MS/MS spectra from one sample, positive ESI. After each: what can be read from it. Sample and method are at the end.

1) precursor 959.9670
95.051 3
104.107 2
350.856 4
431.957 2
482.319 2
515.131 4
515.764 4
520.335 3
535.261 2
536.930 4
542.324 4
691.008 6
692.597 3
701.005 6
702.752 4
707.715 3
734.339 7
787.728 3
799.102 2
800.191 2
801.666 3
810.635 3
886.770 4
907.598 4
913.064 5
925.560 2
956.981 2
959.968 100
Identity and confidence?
Formula: undetermined. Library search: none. tR 5.7 min.

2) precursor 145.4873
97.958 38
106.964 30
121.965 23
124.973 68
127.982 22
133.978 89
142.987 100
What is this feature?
Reads as inorganic or metal-containing ion. tR 5.7 min.

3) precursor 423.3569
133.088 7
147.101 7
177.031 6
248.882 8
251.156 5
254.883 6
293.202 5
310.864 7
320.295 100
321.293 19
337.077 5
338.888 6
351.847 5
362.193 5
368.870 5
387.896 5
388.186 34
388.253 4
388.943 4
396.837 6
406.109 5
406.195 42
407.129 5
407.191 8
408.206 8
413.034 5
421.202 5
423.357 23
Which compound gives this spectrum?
Ion formula probably C25H47N2O3+. A better scan would help confirm this. tR 5.7 min.
Possible structures for C25H46N2O3 [M+H]+ (probability): CCCCCC=CCC=CCCCCCCCC(=O)NCCC[N+](C)(C)CC(=O)[O-] 0.28; something else 0.72
Annotated peaks: 147.101 = C7H15O3+; 320.295 = C21H38NO+ loss of C4H9NO2; 321.293 = C20H37N2O+ loss of C5H10O2; 423.357 = C25H47N2O3+ precursor

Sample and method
Organism or sample type: Homo sapiens
Mass spectrometer: maXis
Sample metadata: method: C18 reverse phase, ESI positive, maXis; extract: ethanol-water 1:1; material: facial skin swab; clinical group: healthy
Study: Shiseido skin samples
MassIVE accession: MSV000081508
